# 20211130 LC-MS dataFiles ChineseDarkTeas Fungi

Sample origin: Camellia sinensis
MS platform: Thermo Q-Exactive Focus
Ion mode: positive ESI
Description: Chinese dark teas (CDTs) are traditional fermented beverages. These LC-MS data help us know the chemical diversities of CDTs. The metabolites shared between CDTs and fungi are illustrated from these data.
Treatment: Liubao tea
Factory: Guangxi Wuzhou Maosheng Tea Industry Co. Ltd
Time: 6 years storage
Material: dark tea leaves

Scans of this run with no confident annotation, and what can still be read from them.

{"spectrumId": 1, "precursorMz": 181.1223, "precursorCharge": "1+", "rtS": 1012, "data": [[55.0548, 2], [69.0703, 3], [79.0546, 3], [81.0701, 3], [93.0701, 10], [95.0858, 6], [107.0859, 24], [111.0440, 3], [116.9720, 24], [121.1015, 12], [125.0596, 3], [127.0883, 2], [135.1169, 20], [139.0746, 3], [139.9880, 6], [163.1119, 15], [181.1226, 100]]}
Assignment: [M+H]+ of C11H16O2, probably Dihydroactinidiolide, CC1(C)CCCC2(C)OC(=O)C=C12.
Peak assignments: 55.0548 C4H7+; 69.0703 C5H9+; 79.0546 C6H7+; 81.0701 C6H9+; 93.0701 C7H9+; 95.0858 C7H11+; 107.0859 C8H11+; 111.0440 C6H7O2+; 121.1015 C9H13+; 125.0596 C7H9O2+; 135.1169 C10H15+; 139.0746 C8H11O2+; 163.1119 C11H15O+; 181.1226 precursor
Possible structures for C11H16O2 [M+H]+ (probability): Dihydroactinidiolide, CC1(C)CCCC2(C)OC(=O)C=C12: 86%; something else: 14%

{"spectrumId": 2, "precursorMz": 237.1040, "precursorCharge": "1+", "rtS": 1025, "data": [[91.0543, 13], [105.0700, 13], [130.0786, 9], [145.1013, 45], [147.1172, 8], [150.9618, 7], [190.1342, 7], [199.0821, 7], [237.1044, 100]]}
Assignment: Small ions: 147.1172 C11H15+, 145.1013 C11H13+, 105.0700 C8H9+, 91.0543 C7H7+. Possible markers: 91.0543 (benzyl or tropylium). Formula: undetermined. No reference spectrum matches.

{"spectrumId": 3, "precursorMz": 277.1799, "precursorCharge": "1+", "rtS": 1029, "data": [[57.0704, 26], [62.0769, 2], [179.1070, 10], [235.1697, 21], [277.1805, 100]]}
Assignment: Tentatively (2,6-ditert-butyl-4-formylphenyl) acetate, CC(=O)Oc1c(C(C)(C)C)cc(C=O)cc1C(C)(C)C or a related isomer (C17H24O3, [M+H]+).
Peak assignments: 57.0704 C4H9+; 179.1070 C11H15O2+; 235.1697 C15H23O2+; 277.1805 precursor
Possible structures for C17H24O3 [M+H]+ (probability): (2,6-ditert-butyl-4-formylphenyl) acetate, CC(=O)Oc1c(C(C)(C)C)cc(C=O)cc1C(C)(C)C: 28%; (2,4-ditert-butyl-6-formylphenyl) acetate, CC(=O)Oc1c(C=O)cc(C(C)(C)C)cc1C(C)(C)C: 5%; (3,6-ditert-butyl-2-formylphenyl) acetate, CC(=O)Oc1c(C(C)(C)C)ccc(C(C)(C)C)c1C=O: 3%; CC(=O)OC=C1C=C(C(C)(C)C)C(=O)C(C(C)(C)C)=C1: 3%; something else: 61%

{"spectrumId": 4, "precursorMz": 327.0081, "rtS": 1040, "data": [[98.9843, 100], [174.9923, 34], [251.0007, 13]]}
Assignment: Tentative composition C9H19Cl3O4P+.
Possible structures for C9H18Cl3O4P [M+H]+ (probability): Tris(2-chloropropyl) phosphate, CC(Cl)COP(=O)(OCC(C)Cl)OCC(C)Cl: 39%; Tris(1-chloro-2-propyl)phosphate, CC(CCl)OP(=O)(OC(C)CCl)OC(C)CCl: 17%; bis(1-chloropropan-2-yl) 2-chloropropyl phosphate, CC(Cl)COP(=O)(OC(C)CCl)OC(C)CCl: 6%; 1-chloropropan-2-yl bis(2-chloropropyl) phosphate, CC(Cl)COP(=O)(OCC(C)Cl)OC(C)CCl: 4%; Tris(3-chloropropyl) phosphate, O=P(OCCCCl)(OCCCCl)OCCCCl: 4%; something else: 30%

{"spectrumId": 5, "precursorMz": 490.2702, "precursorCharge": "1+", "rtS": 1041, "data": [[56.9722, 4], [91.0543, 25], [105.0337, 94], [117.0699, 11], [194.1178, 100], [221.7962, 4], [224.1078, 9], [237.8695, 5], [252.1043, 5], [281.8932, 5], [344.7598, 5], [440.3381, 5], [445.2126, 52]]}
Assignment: Tentative composition C29H36N3O4+.
Peak assignments: 91.0543 C7H7+; 105.0337 C7H5O+; 117.0699 C9H9+; 194.1178 C11H16NO2+; 224.1078 C15H14NO+; 445.2126 C27H29N2O4+

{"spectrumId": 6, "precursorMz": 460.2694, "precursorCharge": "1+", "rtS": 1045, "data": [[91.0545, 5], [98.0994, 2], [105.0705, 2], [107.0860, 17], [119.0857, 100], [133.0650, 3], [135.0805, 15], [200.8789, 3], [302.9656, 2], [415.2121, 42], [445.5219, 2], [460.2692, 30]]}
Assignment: Tentative composition C26H38NO6+. This scan alone may not settle the call.
Peak assignments: 91.0545 C7H7+; 107.0860 C8H11+; 119.0857 C9H11+; 135.0805 C9H11O+; 415.2121 C24H31O6+; 460.2692 precursor

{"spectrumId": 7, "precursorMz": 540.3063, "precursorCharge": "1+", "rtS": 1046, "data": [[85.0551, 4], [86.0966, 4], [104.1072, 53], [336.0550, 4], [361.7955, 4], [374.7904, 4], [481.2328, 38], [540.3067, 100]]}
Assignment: C26H48NNaO7P+; most likely C26H48NO7P as [M+Na]+. No structure assigned. Likely class: Glycerophospholipids.
Peak assignments: 86.0966 C5H12N+; 104.1072 C5H14NO+; 481.2328 C23H39NaO7P+; 540.3067 precursor

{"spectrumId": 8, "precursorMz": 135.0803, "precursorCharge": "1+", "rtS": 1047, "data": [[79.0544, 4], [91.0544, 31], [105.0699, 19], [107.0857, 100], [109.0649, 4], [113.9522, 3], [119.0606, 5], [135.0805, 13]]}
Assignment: C9H11O+; most likely C9H10O as [M+H]+. No structure assigned. Likely class: Benzene and substituted derivatives.
Peak assignments: 79.0544 C6H7+; 91.0544 C7H7+; 105.0699 C8H9+; 107.0857 C8H11+; 135.0805 precursor
Possible structures for C9H10O [M+H]+ (probability): 3,4-Dimethylbenzaldehyde, Cc1ccc(C=O)cc1C: 15%; 2,4-Dimethylbenzaldehyde, Cc1ccc(C=O)c(C)c1: 7%; 3,5-Dimethylbenzaldehyde, Cc1cc(C)cc(C=O)c1: 4%; something else: 74%

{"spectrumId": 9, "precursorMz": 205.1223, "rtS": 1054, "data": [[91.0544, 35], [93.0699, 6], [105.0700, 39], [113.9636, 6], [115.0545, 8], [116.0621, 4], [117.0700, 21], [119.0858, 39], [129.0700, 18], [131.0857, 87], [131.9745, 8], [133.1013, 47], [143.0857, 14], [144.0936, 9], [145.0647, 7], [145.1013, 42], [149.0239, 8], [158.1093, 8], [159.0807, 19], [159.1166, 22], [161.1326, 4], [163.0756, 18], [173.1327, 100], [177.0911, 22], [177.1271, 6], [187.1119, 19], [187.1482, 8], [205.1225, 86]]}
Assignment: Composition C13H17O2+; not identified further.
Peak assignments: 91.0544 C7H7+; 93.0699 C7H9+; 105.0700 C8H9+; 115.0545 C9H7+; 117.0700 C9H9+; 119.0858 C9H11+; 129.0700 C10H9+; 131.0857 C10H11+; 133.1013 C10H13+; 143.0857 C11H11+; 145.0647 C10H9O+; 145.1013 C11H13+; 159.0807 C11H11O+; 159.1166 C12H15+; 163.0756 C10H11O2+; 177.0911 C11H13O2+; 177.1271 C12H17O+; 187.1119 C13H15O+; 205.1225 precursor

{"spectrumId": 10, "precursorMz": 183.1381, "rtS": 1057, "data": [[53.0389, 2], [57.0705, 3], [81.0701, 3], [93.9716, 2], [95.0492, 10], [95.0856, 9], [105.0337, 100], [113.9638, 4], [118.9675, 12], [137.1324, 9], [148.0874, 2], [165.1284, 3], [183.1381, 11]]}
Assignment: Tentative composition C11H19O2+. Some main peaks are unassigned, so the spectrum may be mixed.

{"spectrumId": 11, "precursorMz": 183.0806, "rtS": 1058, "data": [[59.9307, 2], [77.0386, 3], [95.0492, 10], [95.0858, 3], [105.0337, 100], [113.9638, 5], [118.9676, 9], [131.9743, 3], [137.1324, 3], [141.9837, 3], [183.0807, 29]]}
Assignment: [M+H]+ of C13H10O, probably Benzophenone, O=C(c1ccccc1)c1ccccc1. Likely class: Benzene and substituted derivatives.
Peak assignments: 95.0492 C6H7O+; 105.0337 C7H5O+ benzoyl; 183.0807 precursor
Possible structures for C13H10O [M+H]+ (probability): Benzophenone, O=C(c1ccccc1)c1ccccc1: 89%; something else: 11%

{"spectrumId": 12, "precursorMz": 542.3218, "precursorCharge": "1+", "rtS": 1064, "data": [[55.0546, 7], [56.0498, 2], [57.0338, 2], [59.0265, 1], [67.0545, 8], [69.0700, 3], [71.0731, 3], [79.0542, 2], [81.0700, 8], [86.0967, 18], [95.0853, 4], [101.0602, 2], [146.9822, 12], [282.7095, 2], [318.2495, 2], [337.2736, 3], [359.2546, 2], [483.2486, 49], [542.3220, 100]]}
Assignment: Probably LPC 18:2, C26H50NO7P, as [M+Na]+.
Peak assignments: 55.0546 C4H7+; 57.0338 C3H5O+; 67.0545 C5H7+; 69.0700 C5H9+; 79.0542 C6H7+; 81.0700 C6H9+; 86.0967 C5H12N+; 95.0853 C7H11+; 146.9822 C2H5NaO4P+; 337.2736 C21H37O3+; 483.2486 C23H41NaO7P+; 542.3220 precursor

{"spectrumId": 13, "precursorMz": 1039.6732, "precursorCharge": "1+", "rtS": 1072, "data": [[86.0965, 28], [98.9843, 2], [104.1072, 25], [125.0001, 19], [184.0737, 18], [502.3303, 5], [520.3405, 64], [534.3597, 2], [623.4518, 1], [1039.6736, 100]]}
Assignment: Tentative composition C52H101N2O14P2+.
Peak assignments: 86.0965 C5H12N+; 104.1072 C5H14NO+; 125.0001 C2H6O4P+; 184.0737 C5H15NO4P+; 502.3303 C26H49NO6P+; 1039.6736 precursor

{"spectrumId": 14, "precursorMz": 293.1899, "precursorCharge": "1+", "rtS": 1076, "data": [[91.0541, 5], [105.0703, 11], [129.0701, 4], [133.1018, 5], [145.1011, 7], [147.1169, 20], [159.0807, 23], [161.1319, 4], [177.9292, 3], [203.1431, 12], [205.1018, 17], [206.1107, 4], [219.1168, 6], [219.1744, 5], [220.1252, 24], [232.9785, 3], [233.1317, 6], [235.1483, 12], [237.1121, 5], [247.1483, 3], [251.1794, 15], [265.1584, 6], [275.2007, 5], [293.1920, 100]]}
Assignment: Neutral losses: C2H4 to 265.1584, C2H2O to 251.1794, C2H6O to 247.1483. Formula candidates: C21H25O+ 0.84. Under C21H25O+: fragment formulas: 265.1584 C19H21O+, 251.1794 C19H23+, 247.1483 C19H19+, 235.1483 C18H19+, 219.1168 C17H15+, 205.1018 C16H13+, 203.1431 C14H19O+, 161.1319 C12H17+, 159.0807 C11H11O+, 147.1169 C11H15+, 145.1011 C11H13+, 133.1018 C10H13+, 129.0701 C10H9+, 105.0703 C8H9+, 91.0541 C7H7+. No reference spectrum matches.

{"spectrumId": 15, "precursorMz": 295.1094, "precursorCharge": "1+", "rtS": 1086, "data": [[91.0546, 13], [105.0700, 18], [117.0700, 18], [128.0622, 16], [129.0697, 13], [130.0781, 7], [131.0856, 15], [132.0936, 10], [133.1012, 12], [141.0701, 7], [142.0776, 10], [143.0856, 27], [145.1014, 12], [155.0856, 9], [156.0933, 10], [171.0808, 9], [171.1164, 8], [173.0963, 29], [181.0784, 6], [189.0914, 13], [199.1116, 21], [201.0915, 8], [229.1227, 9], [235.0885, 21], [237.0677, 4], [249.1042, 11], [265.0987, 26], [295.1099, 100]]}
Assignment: Tentative composition C16H20ClO3+.
Peak assignments: 91.0546 C7H7+; 105.0700 C8H9+; 117.0700 C9H9+; 128.0622 C10H8+•; 129.0697 C10H9+; 130.0781 C10H10+•; 131.0856 C10H11+; 132.0936 C10H12+•; 133.1012 C10H13+; 141.0701 C11H9+; 142.0776 C11H10+•; 143.0856 C11H11+; 145.1014 C11H13+; 155.0856 C12H11+; 156.0933 C12H12+•; 171.0808 C12H11O+; 171.1164 C13H15+; 173.0963 C12H13O+; 181.0784 C11H14Cl+; 189.0914 C12H13O2+; 199.1116 C14H15O+; 201.0915 C13H13O2+; 229.1227 C15H17O2+; 235.0885 C14H16ClO+; 237.0677 C13H14ClO2+; 249.1042 C15H18ClO+; 265.0987 C15H18ClO2+; 295.1099 precursor

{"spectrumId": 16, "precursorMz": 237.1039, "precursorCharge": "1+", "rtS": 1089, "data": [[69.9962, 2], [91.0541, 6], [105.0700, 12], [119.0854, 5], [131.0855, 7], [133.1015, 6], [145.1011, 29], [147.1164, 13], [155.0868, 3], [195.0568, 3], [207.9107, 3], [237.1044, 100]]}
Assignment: Neutral losses: C3H6 to 195.0568. Small ions: 145.1011 C11H13+, 133.1015 C10H13+, 131.0855 C10H11+, 119.0854 C9H11+, 105.0700 C8H9+, 91.0541 C7H7+. Possible markers: 91.0541 (benzyl or tropylium). Formula: undetermined. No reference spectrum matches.

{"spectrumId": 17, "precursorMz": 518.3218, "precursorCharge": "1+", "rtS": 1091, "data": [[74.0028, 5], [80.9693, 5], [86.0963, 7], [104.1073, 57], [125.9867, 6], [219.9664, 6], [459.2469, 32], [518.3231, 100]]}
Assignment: Probably LPC 16:0, C24H50NO7P, as [M+Na]+.
Peak assignments: 86.0963 C5H12N+; 104.1073 C5H14NO+; 518.3231 precursor

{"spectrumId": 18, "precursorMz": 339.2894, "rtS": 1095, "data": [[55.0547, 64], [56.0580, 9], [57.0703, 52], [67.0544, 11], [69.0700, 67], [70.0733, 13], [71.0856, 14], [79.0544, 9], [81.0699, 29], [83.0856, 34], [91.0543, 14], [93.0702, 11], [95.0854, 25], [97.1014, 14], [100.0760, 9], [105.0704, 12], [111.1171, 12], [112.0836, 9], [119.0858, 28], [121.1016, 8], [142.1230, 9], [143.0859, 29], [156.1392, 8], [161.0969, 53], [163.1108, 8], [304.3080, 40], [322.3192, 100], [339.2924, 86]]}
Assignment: Composition C21H39O3+; not identified further.
Peak assignments: 55.0547 C4H7+; 57.0703 C4H9+; 67.0544 C5H7+; 69.0700 C5H9+; 71.0856 C5H11+; 79.0544 C6H7+; 81.0699 C6H9+; 83.0856 C6H11+; 91.0543 C7H7+; 93.0702 C7H9+; 95.0854 C7H11+; 97.1014 C7H13+; 105.0704 C8H9+; 111.1171 C8H15+; 119.0858 C9H11+; 121.1016 C9H13+; 143.0859 C11H11+; 161.0969 C11H13O+; 339.2924 precursor

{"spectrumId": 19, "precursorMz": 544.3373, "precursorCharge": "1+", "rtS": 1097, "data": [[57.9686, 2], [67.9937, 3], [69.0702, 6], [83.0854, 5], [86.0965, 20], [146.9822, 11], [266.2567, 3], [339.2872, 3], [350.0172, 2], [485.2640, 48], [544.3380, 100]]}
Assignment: C26H52NNaO7P+; most likely C26H52NO7P as [M+Na]+. No structure assigned. Likely class: Glycerophospholipids.
Peak assignments: 69.0702 C5H9+; 83.0854 C6H11+; 86.0965 C5H12N+; 146.9822 C2H5NaO4P+; 339.2872 C19H40NaO3+; 485.2640 C23H43NaO7P+; 544.3380 precursor
